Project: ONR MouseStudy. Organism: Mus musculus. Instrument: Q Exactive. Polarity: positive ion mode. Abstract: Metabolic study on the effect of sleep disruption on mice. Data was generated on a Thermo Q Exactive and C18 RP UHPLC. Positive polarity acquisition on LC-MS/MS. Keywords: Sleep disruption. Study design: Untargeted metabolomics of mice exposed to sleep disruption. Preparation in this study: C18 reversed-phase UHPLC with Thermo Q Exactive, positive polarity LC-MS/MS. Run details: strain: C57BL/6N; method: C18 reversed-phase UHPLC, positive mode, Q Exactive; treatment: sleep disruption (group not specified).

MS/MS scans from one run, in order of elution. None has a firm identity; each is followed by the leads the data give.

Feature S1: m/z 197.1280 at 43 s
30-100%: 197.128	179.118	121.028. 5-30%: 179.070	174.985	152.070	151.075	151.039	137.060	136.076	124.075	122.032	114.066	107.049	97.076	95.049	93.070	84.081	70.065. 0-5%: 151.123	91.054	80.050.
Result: Likely formula C10H13NO2 ([M+NH4]+, ion C10H17N2O2+).

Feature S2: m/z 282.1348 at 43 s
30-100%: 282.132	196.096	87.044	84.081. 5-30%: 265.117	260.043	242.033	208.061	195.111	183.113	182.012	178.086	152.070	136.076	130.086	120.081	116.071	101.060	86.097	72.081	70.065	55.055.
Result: Best ion formula, uncertain: C14H20NO5+. This scan alone may not settle the call. Confidence 0.83.
Chance of each structure for C14H19NO5 [M+H]+: 0.37 Sanfetrinem, COC1CCCC2C1=C(C(=O)O)N1C(=O)C(C(C)O)C21 | 0.06 COC1CCC2C(=C(C(=O)O)N3C(=O)C(C(C)O)C23)C1 | 0.57 other
Fragment ions: 55.055 = C4H7+ | 70.065 = C4H8N+ | 72.081 = C4H10N+ | 84.081 = C5H10N+ | 86.097 = C5H12N+ | 87.044 = C4H7O2+ | 101.060 = C5H9O2+ | 116.071 = C5H10NO2+ | 120.081 = C8H10N+ | 130.086 = C6H12NO2+ | 136.076 = C8H10NO+ | 152.070 = C8H10NO2+ | 178.086 = C10H12NO2+ | 196.096 = C10H14NO3+ (C4H6O2 lost) | 208.061 = C10H10NO4+ (C4H10O lost) | 282.132 = precursor

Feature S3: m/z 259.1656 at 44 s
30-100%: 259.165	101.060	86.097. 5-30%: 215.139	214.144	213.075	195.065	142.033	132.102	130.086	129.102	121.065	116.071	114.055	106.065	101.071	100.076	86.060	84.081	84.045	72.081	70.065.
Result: Best ion formula, uncertain: C12H23N2O4+. This scan alone may not settle the call. Confidence 0.87.
Fragment ions: 70.065 = C4H8N+ | 72.081 = C4H10N+ | 84.045 = C4H6NO+ | 84.081 = C5H10N+ | 86.060 = C4H8NO+ | 86.097 = C5H12N+ | 100.076 = C5H10NO+ | 101.060 = C5H9O2+ | 101.071 = C4H9N2O+ | 106.065 = C7H8N+ | 114.055 = C5H8NO2+ | 116.071 = C5H10NO2+ | 121.065 = C8H9O+ | 129.102 = C6H13N2O+ | 130.086 = C6H12NO2+ | 132.102 = C6H14NO2+ | 214.144 = C11H20NO3+ (CH3NO lost) | 215.139 = C10H19N2O3+ (C2H4O lost) | 259.165 = precursor

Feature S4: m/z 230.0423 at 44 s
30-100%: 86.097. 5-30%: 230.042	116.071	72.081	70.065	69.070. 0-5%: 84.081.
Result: Composition C10H9NNaO4+; not identified further. Another ion of the same compound would help confirm this. Much of the strong signal is not assigned to this ion.

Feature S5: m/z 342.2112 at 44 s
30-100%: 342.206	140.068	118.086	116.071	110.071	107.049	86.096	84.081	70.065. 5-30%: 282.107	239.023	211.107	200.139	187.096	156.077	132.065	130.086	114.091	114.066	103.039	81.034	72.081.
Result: Small ions: 132.065 C5H10NO3+, 118.086 C5H12NO2+, 116.071 C5H10NO2+, 114.091 C6H12NO+, 107.049 C7H7O+, 103.039 C4H7O3+, 86.096 C5H12N+, 84.081 C5H10N+, 81.034 C5H5O+, 72.081 C4H10N+, 70.065 C4H8N+. Often a marker: 86.096 (leucine or isoleucine immonium), 84.081 (lysine or pipecolate immonium), 70.065 (proline immonium); isomers are possible. Tentative formulas, best first: C14H32NO8+, score 0.25.

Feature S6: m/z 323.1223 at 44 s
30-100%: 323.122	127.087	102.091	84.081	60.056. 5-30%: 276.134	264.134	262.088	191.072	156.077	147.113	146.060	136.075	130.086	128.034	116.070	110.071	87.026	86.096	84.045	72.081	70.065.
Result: Small ions: 147.113 C6H15N2O2+, 128.034 C5H6NO3+, 116.070 C5H10NO2+, 86.096 C5H12N+, 84.081 C5H10N+, 84.045 C4H6NO+, 72.081 C4H10N+, 70.065 C4H8N+. Often a marker: 86.096 (leucine or isoleucine immonium), 84.081 (lysine or pipecolate immonium), 70.065 (proline immonium); isomers are possible. Tentative formulas, best first: C14H16N6NaO2+, score 0.11.

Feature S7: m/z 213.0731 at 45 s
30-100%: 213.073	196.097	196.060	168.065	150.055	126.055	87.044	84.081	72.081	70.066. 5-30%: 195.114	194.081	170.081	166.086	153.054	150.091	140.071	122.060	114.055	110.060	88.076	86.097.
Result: Small ions: 87.044 C4H7O2+.

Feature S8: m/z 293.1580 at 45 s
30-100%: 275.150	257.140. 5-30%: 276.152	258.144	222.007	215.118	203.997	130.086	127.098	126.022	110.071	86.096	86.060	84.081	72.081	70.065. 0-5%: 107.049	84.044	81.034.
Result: Small ions: 127.098 C5H11N4+, 86.096 C5H12N+, 86.060 C4H8NO+, 84.081 C5H10N+, 72.081 C4H10N+, 70.065 C4H8N+. Often a marker: 84.081 (lysine or pipecolate immonium); isomers are possible.

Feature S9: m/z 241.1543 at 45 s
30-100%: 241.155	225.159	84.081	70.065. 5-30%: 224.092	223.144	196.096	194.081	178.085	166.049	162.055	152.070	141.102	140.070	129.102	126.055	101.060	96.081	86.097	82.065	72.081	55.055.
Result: Composition C12H21N2O3+; not identified further. Confidence 1.00.
Chance of each structure for C12H17NO3 [M+NH4]+: 0.30 Rimiterol, Oc1ccc(C(O)C2CCCCN2)cc1O | 0.04 Norbudrine, Oc1ccc(C(O)CNC2CCC2)cc1O | 0.66 other
Fragment ions: 55.055 = C4H7+ | 70.065 = C4H8N+ | 72.081 = C4H10N+ | 82.065 = C5H8N+ | 84.081 = C5H10N+ | 86.097 = C5H12N+ | 96.081 = C6H10N+ | 101.060 = C5H9O2+ | 126.055 = C6H8NO2+ | 129.102 = C6H13N2O+ | 140.070 = C7H10NO2+ | 141.102 = C7H13N2O+ | 152.070 = C8H10NO2+ (C4H11NO lost) | 178.085 = C10H12NO2+ (C2H9NO lost) | 196.096 = C10H14NO3+ (C2H7N lost) | 223.144 = C12H19N2O2+ (H2O lost) | 241.155 = precursor

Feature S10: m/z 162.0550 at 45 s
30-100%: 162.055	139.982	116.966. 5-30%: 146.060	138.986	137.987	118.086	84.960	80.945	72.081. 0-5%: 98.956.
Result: Best ion formula, uncertain: C9H8NO2+. Possibly formed in the source. Much of the strong signal is not assigned to this ion.

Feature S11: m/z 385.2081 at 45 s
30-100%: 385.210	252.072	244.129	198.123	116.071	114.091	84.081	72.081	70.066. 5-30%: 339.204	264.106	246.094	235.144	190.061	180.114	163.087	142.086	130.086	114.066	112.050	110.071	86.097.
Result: Precursor loses CH2O2 to 339.204. Tentative formulas, best first: C17H29N4O6+, score 0.50. If right, neutral C17H28N4O6, [M+H]+. If C17H29N4O6+: fragment formulas: 339.204 C16H27N4O4+, 244.129 C10H18N3O4+, 235.144 C13H19N2O2+, 198.123 C9H16N3O2+, 190.061 C9H8N3O2+, 180.114 C9H14N3O+, 163.087 C9H11N2O+, 142.086 C7H12NO2+, 130.086 C6H12NO2+, 116.071 C5H10NO2+, 114.091 C6H12NO+, 114.066 C4H8N3O+, 112.050 C4H6N3O+, 110.071 C5H8N3+, 86.097 C5H12N+, 84.081 C5H10N+, 72.081 C4H10N+, 70.066 C4H8N+.

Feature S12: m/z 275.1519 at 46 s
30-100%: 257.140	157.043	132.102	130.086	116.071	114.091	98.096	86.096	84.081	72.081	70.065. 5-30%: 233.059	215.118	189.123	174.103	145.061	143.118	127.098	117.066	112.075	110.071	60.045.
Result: Small ions: 127.098 C5H11N4+, 117.066 C4H9N2O2+, 116.071 C5H10NO2+, 110.071 C5H8N3+, 98.096 C6H12N+, 86.096 C5H12N+, 84.081 C5H10N+, 72.081 C4H10N+, 70.065 C4H8N+, 60.045 C2H6NO+. Often a marker: 110.071 (histidine immonium), 86.096 (leucine or isoleucine immonium), 84.081 (lysine or pipecolate immonium); isomers are possible.

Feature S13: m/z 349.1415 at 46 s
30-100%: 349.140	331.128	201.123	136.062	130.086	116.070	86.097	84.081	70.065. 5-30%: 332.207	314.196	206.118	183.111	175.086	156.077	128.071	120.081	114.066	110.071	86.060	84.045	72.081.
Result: Small ions: 156.077 C6H10N3O2+, 120.081 C8H10N+, 116.070 C5H10NO2+, 114.066 C4H8N3O+, 86.097 C5H12N+, 86.060 C4H8NO+, 84.081 C5H10N+, 84.045 C4H6NO+, 72.081 C4H10N+, 70.065 C4H8N+. Often a marker: 120.081 (phenylalanine immonium), 86.097 (leucine or isoleucine immonium), 84.081 (lysine or pipecolate immonium); isomers are possible. Tentative formulas, best first: C18H17N6O2+, score 0.13.

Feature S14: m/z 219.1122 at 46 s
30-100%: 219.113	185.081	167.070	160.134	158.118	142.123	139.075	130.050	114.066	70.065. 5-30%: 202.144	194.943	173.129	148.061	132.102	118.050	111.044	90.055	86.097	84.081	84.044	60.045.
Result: Best ion formula, uncertain: C12H15N2O2+.

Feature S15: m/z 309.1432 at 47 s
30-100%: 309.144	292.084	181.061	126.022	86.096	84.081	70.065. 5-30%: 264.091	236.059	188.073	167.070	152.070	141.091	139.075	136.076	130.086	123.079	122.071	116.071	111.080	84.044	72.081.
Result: Tentatively O=C(O)C(Cc1c[nH]c2ccccc12)NCC(O)C(O)CO (C15H20N2O5, [M+H]+). This scan alone may not settle the call. Confidence 0.66.
Chance of each structure for C15H20N2O5 [M+H]+: 0.66 O=C(O)C(Cc1c[nH]c2ccccc12)NCC(O)C(O)CO | 0.34 other
Fragment ions: 70.065 = C4H8N+ | 72.081 = C4H10N+ | 84.044 = C4H6NO+ | 84.081 = C5H10N+ | 86.096 = C5H12N+ | 111.080 = C7H11O+ | 116.071 = C5H10NO2+ | 130.086 = C6H12NO2+ | 136.076 = C8H10NO+ | 139.075 = C8H11O2+ | 141.091 = C8H13O2+ | 152.070 = C8H10NO2+ | 167.070 = C9H11O3+ | 181.061 = C8H9N2O3+ | 309.144 = precursor
